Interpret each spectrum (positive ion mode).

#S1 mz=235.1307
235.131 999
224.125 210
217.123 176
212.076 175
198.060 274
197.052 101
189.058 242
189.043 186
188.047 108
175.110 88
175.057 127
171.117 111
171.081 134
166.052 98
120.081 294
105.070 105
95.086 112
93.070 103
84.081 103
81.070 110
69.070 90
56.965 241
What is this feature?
Mass differences fit C2H4O2 to 175.110. Fragments with one fitting formula: 95.086 C7H11+, 93.070 C7H9+, 84.081 C5H10N+, 81.070 C6H9+, 69.070 C5H9+. No confident formula. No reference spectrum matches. RT 3.8 min.

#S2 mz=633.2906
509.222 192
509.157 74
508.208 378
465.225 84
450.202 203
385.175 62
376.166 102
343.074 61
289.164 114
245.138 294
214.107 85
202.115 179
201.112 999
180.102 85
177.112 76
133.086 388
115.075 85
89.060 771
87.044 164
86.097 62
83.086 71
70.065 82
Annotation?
Ion formula probably C34H41N4O8+. The call may need more than this one scan. Estimated probability 0.62. RT 3.9 min.
Peak formulas, by exact mass: 509.222: C32H31NO5+•; 508.208: C27H30N3O7+; 450.202: C25H28N3O5+; 385.175: C21H25N2O5+; 376.166: C22H22N3O3+; 289.164: C14H25O6+; 214.107: C10H16NO4+; 201.112: C10H17O4+; 180.102: C10H14NO2+; 115.075: C6H11O2+; 87.044: C4H7O2+; 86.097: C5H12N+; 83.086: C6H11+; 70.065: C4H8N+

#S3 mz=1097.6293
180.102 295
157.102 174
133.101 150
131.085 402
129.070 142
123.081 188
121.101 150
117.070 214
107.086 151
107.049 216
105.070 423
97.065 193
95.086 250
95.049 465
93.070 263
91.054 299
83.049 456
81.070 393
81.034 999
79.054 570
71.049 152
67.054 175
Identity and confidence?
[M+Na]+ of C48H98O25; best candidate, uncertain: OCCOCCOCCOCCOCCOCCOCCOCCOCCOCCOCCOCCOCCOCCOCCOCCOCCOCCOCCOCCOCCOCCOCCOCCO. Another ion of the same compound would help confirm this. Estimated probability 0.65. RT 3.7 min.
Peak formulas, by exact mass: 157.102: C12H13+; 133.101: C10H13+; 131.085: C10H11+; 129.070: C10H9+; 123.081: C8H11O+; 117.070: C9H9+; 107.086: C8H11+; 107.049: C7H7O+; 105.070: C8H9+; 97.065: C6H9O+; 95.086: C7H11+; 95.049: C6H7O+; 93.070: C7H9+; 91.054: C7H7+; 83.049: C5H7O+; 81.070: C6H9+; 81.034: C5H5O+; 79.054: C6H7+; 71.049: C4H7O+; 67.054: C5H7+

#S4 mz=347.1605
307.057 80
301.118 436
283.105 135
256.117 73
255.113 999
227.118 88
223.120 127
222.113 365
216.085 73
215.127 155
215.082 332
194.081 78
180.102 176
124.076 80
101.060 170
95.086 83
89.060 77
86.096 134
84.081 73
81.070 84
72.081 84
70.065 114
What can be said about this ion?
Likely formula C18H22N2O5 ([M+H]+, ion C18H23N2O5+). This scan alone may not settle the call. Estimated probability 0.75. RT 3.7 min.
Peak formulas, by exact mass: 301.118: C16H17N2O4+ (C2H6O lost); 255.113: C15H15N2O2+ (C3H8O3 lost); 227.118: C14H15N2O+; 223.120: C12H17NO3+•; 222.113: C12H16NO3+; 215.127: C11H19O4+; 215.082: C12H11N2O2+; 194.081: C10H12NO3+; 180.102: C10H14NO2+; 124.076: C7H10NO+; 101.060: C5H9O2+; 95.086: C7H11+; 86.096: C5H12N+; 84.081: C5H10N+; 81.070: C6H9+; 72.081: C4H10N+; 70.065: C4H8N+

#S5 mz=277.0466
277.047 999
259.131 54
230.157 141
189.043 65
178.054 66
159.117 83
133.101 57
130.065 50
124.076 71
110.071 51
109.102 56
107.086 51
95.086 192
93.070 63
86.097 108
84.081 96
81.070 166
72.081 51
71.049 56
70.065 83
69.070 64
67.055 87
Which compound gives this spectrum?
Fragments with one fitting formula: 109.102 C8H13+, 107.086 C8H11+, 95.086 C7H11+, 93.070 C7H9+, 81.070 C6H9+, 72.081 C4H10N+, 71.049 C4H7O+, 70.065 C4H8N+, 69.070 C5H9+, 67.055 C5H7+. No confident formula. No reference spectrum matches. RT 3.7 min.

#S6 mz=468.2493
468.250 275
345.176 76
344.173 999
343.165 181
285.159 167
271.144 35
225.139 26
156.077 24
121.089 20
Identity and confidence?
Ion formula probably C26H34N3O5+. This scan alone may not settle the call. Estimated probability 0.59. RT 3.7 min.
Peak formulas, by exact mass: 468.250: precursor; 344.173: C19H24N2O4+•; 343.165: C19H23N2O4+; 285.159: C17H21N2O2+

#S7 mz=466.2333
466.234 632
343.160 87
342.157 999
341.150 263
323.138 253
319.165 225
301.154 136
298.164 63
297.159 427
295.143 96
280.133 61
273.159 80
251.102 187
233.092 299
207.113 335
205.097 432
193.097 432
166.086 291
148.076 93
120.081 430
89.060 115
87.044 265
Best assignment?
Ion formula probably C26H32N3O5+. Another ion of the same compound would help confirm this. Estimated probability 0.53. RT 3.8 min.
Peak formulas, by exact mass: 466.234: precursor; 342.157: C19H22N2O4+•; 341.150: C19H21N2O4+; 323.138: C19H19N2O3+; 319.165: C17H23N2O4+; 301.154: C17H21N2O3+; 297.159: C18H21N2O2+; 295.143: C18H19N2O2+; 280.133: C18H18NO2+; 273.159: C16H21N2O2+; 251.102: C12H15N2O4+; 233.092: C12H13N2O3+; 207.113: C11H15N2O2+; 205.097: C11H13N2O2+; 193.097: C10H13N2O2+; 166.086: C9H12NO2+; 148.076: C9H10NO+; 120.081: C8H10N+; 87.044: C4H7O2+

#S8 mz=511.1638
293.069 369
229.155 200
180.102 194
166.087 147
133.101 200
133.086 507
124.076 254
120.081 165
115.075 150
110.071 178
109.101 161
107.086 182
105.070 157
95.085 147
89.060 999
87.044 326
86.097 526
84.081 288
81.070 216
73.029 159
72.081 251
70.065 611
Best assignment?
Fragments with one fitting formula: 166.087 C9H12NO2+, 133.101 C10H13+, 120.081 C8H10N+, 109.101 C8H13+, 107.086 C8H11+, 105.070 C8H9+, 95.085 C7H11+, 89.060 C4H9O2+, 87.044 C4H7O2+, 86.097 C5H12N+, 84.081 C5H10N+, 81.070 C6H9+, 73.029 C3H5O2+, 72.081 C4H10N+, 70.065 C4H8N+. No confident formula. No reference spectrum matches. RT 3.8 min.

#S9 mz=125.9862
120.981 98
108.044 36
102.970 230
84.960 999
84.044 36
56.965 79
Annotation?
Likely calcium adduct ion: CaC3H4NO2+. Estimated probability 0.65. RT 3.7 min.

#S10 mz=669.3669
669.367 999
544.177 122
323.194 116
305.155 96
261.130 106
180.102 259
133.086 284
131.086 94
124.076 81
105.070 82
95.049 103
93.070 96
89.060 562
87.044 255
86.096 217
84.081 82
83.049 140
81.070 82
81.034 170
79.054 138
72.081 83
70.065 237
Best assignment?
Fragments with one fitting formula: 131.086 C10H11+, 105.070 C8H9+, 93.070 C7H9+, 89.060 C4H9O2+, 87.044 C4H7O2+, 86.096 C5H12N+, 84.081 C5H10N+, 83.049 C5H7O+, 81.070 C6H9+, 81.034 C5H5O+, 79.054 C6H7+, 72.081 C4H10N+, 70.065 C4H8N+. No confident formula. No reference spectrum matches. RT 3.7 min.

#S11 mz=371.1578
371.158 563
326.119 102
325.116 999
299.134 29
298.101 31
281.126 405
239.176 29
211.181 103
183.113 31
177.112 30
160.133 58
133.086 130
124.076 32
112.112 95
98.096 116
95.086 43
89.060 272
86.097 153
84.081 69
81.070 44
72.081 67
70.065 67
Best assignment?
Mass differences fit C2H6O to 325.116. Fragments with one fitting formula: 112.112 C7H14N+, 98.096 C6H12N+, 89.060 C4H9O2+, 86.097 C5H12N+, 84.081 C5H10N+, 72.081 C4H10N+, 70.065 C4H8N+. No confident formula. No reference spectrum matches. RT 3.8 min.

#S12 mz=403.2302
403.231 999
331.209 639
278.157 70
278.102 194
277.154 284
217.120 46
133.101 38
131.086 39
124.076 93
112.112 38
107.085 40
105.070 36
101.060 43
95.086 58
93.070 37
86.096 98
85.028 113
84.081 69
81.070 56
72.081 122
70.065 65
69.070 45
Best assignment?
Fragments with one fitting formula: 133.101 C10H13+, 131.086 C10H11+, 112.112 C7H14N+, 107.085 C8H11+, 105.070 C8H9+, 95.086 C7H11+, 93.070 C7H9+, 86.096 C5H12N+, 85.028 C4H5O2+, 84.081 C5H10N+, 81.070 C6H9+, 72.081 C4H10N+, 70.065 C4H8N+, 69.070 C5H9+. No confident formula. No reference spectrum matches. RT 3.9 min.

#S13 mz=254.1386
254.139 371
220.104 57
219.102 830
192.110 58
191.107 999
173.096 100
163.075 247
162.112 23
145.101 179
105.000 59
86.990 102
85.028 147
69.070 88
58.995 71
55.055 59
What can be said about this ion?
Likely Ibuprofen carboxy acid, CC(Cc1ccc(C(C)C(=O)O)cc1)C(=O)O (C13H16O4, [M+NH4]+). Likely class: Phenylpropanoic acids. Estimated probability 0.90. RT 3.8 min.
Peak formulas, by exact mass: 254.139: precursor; 219.102: C13H15O3+ (H2O + NH3 lost); 191.107: C12H15O2+ (CH5NO2 lost); 173.096: C12H13O+ (CH7NO3 lost); 163.075: C10H11O2+ (C3H9NO2 lost); 145.101: C11H13+; 85.028: C4H5O2+; 69.070: C5H9+; 55.055: C4H7+
Possible structures for C13H16O4 [M+NH4]+ (probability): Ibuprofen carboxy acid, CC(Cc1ccc(C(C)C(=O)O)cc1)C(=O)O 90%; something else 10%

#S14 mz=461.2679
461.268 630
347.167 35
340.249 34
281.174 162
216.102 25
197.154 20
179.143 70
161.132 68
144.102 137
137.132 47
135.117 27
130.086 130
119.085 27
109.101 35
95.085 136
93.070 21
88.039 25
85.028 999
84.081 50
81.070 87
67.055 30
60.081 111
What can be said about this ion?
Fragments with one fitting formula: 161.132 C12H17+, 95.085 C7H11+, 85.028 C4H5O2+, 81.070 C6H9+, 60.081 C3H10N+. Formula candidates: C22H41N2O6S+ (score 0.26, explains 100%). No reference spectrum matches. RT 3.9 min.

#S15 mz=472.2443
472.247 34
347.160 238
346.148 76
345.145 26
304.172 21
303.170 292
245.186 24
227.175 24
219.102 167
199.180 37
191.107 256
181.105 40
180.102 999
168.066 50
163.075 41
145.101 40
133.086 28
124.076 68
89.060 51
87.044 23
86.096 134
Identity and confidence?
Ion formula probably C25H34N3O6+. The call may need more than this one scan. Estimated probability 0.73. RT 3.8 min.
Peak formulas, by exact mass: 472.247: precursor; 347.160: C18H23N2O5+; 303.170: C17H23N2O3+; 219.102: C13H15O3+; 191.107: C12H15O2+; 180.102: C10H14NO2+; 168.066: C8H10NO3+; 163.075: C10H11O2+; 145.101: C11H13+; 124.076: C7H10NO+; 86.096: C5H12N+
Possible structures for C25H33N3O6 [M+H]+ (probability): O=C(C=Cc1ccc(O)c(O)c1)NCCCCNCCCNC(=O)CCc1ccc(O)c(O)c1 12%; NCCCCN(CCCNC(=O)CCc1ccc(O)c(O)c1)C(=O)C=Cc1ccc(O)c(O)c1 (in silico) 3%; something else 85%

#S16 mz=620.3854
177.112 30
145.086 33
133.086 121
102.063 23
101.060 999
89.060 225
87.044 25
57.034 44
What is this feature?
[M+NH4]+ of C27H54O14; best candidate, uncertain: CCOC(=O)CCOCCOCCOCCOCCOCCOCCOCCOCCOCCOCCOCCO. Estimated probability 0.52. RT 3.6 min.
Peak formulas, by exact mass: 133.086: C6H13O3+; 101.060: C5H9O2+; 89.060: C4H9O2+; 57.034: C3H5O+
Possible structures for C27H54O14 [M+NH4]+ (probability): CCOC(=O)CCOCCOCCOCCOCCOCCOCCOCCOCCOCCOCCOCCO 52%; CCC(=O)OCCOCCOCCOCCOCCOCCOCCOCCOCCOCCOCCOCCO (in silico) 3%; something else 45%

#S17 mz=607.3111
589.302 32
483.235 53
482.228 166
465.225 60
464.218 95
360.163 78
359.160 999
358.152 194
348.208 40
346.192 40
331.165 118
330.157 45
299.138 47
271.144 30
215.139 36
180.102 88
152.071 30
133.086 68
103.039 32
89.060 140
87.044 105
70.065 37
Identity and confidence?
Ion formula probably C33H43N4O7+. This scan alone may not settle the call. Estimated probability 0.82. RT 3.7 min.
Peak formulas, by exact mass: 482.228: C26H32N3O6+; 465.225: C28H33O6+; 464.218: C26H30N3O5+; 359.160: C19H23N2O5+; 358.152: C19H22N2O5+•; 346.192: C22H24N3O+; 331.165: C18H23N2O4+; 299.138: C17H19N2O3+; 180.102: C10H14NO2+; 87.044: C4H7O2+
Possible structures for C33H42N4O7 [M+H]+ (probability): CCC1=C(C)C(Cc2[nH]c(CC3=C(CCC(=O)O)C(=CO)C(C=C4NC(=O)C(C)C4CC)N3)c(CCC(=O)O)c2C)=NC1=O 11%; C=CC1=C(C)C(Cc2[nH]c(Cc3[nH]c(C=C4NC(=O)C(C)C4CC)c(C)c3CC(O)C(=O)O)c(CCC(=O)O)c2C)NC1=O 4%; CCC1=C(C)C(Cc2[nH]c(CC34NC(C=C5NC(=O)C(C)C5CC)=C(C)C3(CCC(=O)O)O4)c(CCC(=O)O)c2C)=NC1=O 3%; something else 82%

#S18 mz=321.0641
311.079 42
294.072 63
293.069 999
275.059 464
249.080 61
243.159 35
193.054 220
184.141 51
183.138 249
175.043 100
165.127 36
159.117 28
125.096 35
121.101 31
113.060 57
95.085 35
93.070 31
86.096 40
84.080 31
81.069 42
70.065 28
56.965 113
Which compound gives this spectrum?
Likely calcium adduct ion: CaC14H17O6+. Estimated probability 0.68. RT 3.8 min.

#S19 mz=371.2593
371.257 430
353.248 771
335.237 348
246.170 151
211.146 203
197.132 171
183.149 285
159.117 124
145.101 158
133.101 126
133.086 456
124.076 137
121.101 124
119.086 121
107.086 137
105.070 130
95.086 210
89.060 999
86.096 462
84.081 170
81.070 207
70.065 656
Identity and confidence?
Mass differences fit H2O to 353.248. Fragments with one fitting formula: 159.117 C12H15+, 145.101 C11H13+, 133.101 C10H13+, 124.076 C7H10NO+, 119.086 C9H11+, 107.086 C8H11+, 105.070 C8H9+, 95.086 C7H11+, 89.060 C4H9O2+, 86.096 C5H12N+, 84.081 C5H10N+, 81.070 C6H9+, 70.065 C4H8N+. No confident formula. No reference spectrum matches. RT 3.9 min.

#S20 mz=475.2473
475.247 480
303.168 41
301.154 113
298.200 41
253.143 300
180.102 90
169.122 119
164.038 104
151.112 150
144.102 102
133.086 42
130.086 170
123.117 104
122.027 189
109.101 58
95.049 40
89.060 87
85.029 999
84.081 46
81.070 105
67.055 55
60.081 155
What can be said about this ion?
Likely formula C22H38N2O7S ([M+H]+, ion C22H39N2O7S+). Estimated probability 0.78. RT 3.9 min.
Peak formulas, by exact mass: 475.247: precursor; 298.200: C16H28NO4+; 253.143: C14H21O4+; 180.102: C10H14NO2+; 169.122: C10H17O2+; 164.038: C5H10NO3S+; 151.112: C10H15O+; 144.102: C7H14NO2+; 133.086: C6H13O3+; 130.086: C6H12NO2+; 123.117: C9H15+; 122.027: C3H8NO2S+; 109.101: C8H13+; 89.060: C4H9O2+; 85.029: C4H5O2+; 84.081: C5H10N+; 81.070: C6H9+; 67.055: C5H7+; 60.081: C3H10N+
Possible structures for C22H38N2O7S [M+H]+ (probability): CCCCCC=CC(CC(=O)OC(CC(=O)[O-])C[N+](C)(C)C)SCC(NC(C)=O)C(=O)O (in silico) 15%; something else 85%

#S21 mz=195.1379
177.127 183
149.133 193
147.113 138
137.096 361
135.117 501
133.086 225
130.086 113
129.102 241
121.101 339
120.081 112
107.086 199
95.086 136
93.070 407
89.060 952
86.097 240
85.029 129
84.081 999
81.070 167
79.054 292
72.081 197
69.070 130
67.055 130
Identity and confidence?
Mass differences fit H2O to 177.127, CH2O2 to 149.133, C2H4O2 to 135.117. Fragments with one fitting formula: 149.133 C11H17+, 135.117 C10H15+, 120.081 C8H10N+, 107.086 C8H11+, 95.086 C7H11+, 93.070 C7H9+, 89.060 C4H9O2+, 86.097 C5H12N+, 85.029 C4H5O2+, 81.070 C6H9+, 79.054 C6H7+, 72.081 C4H10N+, 69.070 C5H9+, 67.055 C5H7+. No confident formula. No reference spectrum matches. RT 3.8 min.

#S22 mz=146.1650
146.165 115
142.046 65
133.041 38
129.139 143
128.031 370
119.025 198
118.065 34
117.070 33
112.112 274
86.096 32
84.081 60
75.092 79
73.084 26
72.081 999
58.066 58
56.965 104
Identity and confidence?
Likely spermidine, NCCCCNCCCN (C7H19N3, [M+H]+). Likely class: Organonitrogen compounds. This scan alone may not settle the call. Estimated probability 0.85. RT 3.8 min.
Peak formulas, by exact mass: 146.165: precursor; 129.139: C7H17N2+ (NH3 lost); 75.092: C3H11N2+ (C4H9N lost); 72.081: C4H10N+ (C3H10N2 lost); 58.066: C3H8N+ (C4H12N2 lost)
Possible structures for C7H19N3 [M+H]+ (probability): spermidine, NCCCCNCCCN 85%; something else 15%

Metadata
Species: Homo sapiens
Acquired on: Q Exactive
Study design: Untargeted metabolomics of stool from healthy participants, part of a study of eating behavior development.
Method: C18 RP-UHPLC, Q Exactive, positive mode
Clinical group: healthy
Material: stool
Extract: ethanol-water (9:1)
Dataset: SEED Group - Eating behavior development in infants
